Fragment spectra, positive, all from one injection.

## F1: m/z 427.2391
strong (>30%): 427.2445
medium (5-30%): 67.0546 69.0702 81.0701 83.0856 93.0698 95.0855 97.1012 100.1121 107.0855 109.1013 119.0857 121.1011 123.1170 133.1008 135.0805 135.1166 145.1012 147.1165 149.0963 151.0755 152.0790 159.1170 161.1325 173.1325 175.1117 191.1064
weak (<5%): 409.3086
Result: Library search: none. Ranked ion formulas (unconfirmed): C28H31N2O2+ (100% of fragment height). Fragments with one fitting formula: 173.1325 C13H17+, 161.1325 C12H17+, 159.1170 C12H15+, 147.1165 C11H15+, 145.1012 C11H13+, 135.1166 C10H15+, 133.1008 C10H13+, 123.1170 C9H15+, 121.1011 C9H13+, 119.0857 C9H11+, 109.1013 C8H13+, 107.0855 C8H11+, 100.1121 C6H14N+, 97.1012 C7H13+, 95.0855 C7H11+, 93.0698 C7H9+, 83.0856 C6H11+, 81.0701 C6H9+, 69.0702 C5H9+, 67.0546 C5H7+. RT = 308 s

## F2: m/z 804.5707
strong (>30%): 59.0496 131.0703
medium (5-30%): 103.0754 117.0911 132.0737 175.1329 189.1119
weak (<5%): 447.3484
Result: Tentative composition C39H82NO15+. RT = 309 s.
Ranked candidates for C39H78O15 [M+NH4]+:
CC(O)COC(C)COC(C)COC(C)COC(C)COC(C)COC(C)COC(C)COC(C)COC(C)COC(C)COC(C)COC(C)C(=O)O (in silico), p=11%
CC(O)COC(C)COC(C)COC(C)COC(C)COC(C)COC(C)COC(C)COC(C)COC(C)COC(C)COC(C)COCCC(=O)O, p=6%
not listed, p=83%
Fragment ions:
59.0496 C3H7O+
103.0754 C5H11O2+
117.0911 C6H13O2+
131.0703 C6H11O3+
175.1329 C9H19O3+
189.1119 C9H17O4+

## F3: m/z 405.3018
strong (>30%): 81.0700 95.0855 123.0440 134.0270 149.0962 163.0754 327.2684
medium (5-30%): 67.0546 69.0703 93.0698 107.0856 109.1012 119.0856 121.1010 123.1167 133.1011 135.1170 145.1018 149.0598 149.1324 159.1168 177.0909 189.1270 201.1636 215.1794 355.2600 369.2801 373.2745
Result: Tentatively methyl (3alpha)-3-hydroxy-12-oxocholan-24-oate, COC(=O)CCC(C)C1CCC2C3CCC4CC(O)CCC4(C)C3CC(=O)C12C or a related isomer (C25H40O4, [M+H]+). Likely class: Steroids and steroid derivatives. This scan alone may not settle the call. RT = 309 s.
Ranked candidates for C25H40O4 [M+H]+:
methyl (3alpha)-3-hydroxy-12-oxocholan-24-oate, COC(=O)CCC(C)C1CCC2C3CCC4CC(O)CCC4(C)C3CC(=O)C12C, p=42%
COC(=O)CCC(C)C1CCC2C3CCC4CCCCC4(C)C3C(O)C(=O)C12C, p=6%
7b-Hydroxy-3-oxo-5b-cholan-24-oate, COC(=O)CCC(C)C1CCC2C3C(O)CC4CC(=O)CCC4(C)C3CCC12C, p=6%
COC1CCC2(C)C(CCC3C2CC(=O)C2(C)C(C(C)CCC(=O)O)CCC32)C1, p=4%
not listed, p=42%
Fragment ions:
67.0546 C5H7+
69.0703 C5H9+
81.0700 C6H9+
93.0698 C7H9+
95.0855 C7H11+
107.0856 C8H11+
109.1012 C8H13+
119.0856 C9H11+
121.1010 C9H13+
123.0440 C7H7O2+
123.1167 C9H15+
133.1011 C10H13+
135.1170 C10H15+
145.1018 C11H13+
149.0598 C9H9O2+
149.0962 C10H13O+
149.1324 C11H17+
159.1168 C12H15+
163.0754 C10H11O2+
177.0909 C11H13O2+
189.1270 C13H17O+
201.1636 C15H21+
215.1794 C16H23+
327.2684 C23H35O+ loss of C2H6O3
369.2801 C25H37O2+ loss of 2 H2O
373.2745 C24H37O3+ loss of CH4O

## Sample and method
Source: Mus musculus
Mass spectrometer: Q Exactive
Sample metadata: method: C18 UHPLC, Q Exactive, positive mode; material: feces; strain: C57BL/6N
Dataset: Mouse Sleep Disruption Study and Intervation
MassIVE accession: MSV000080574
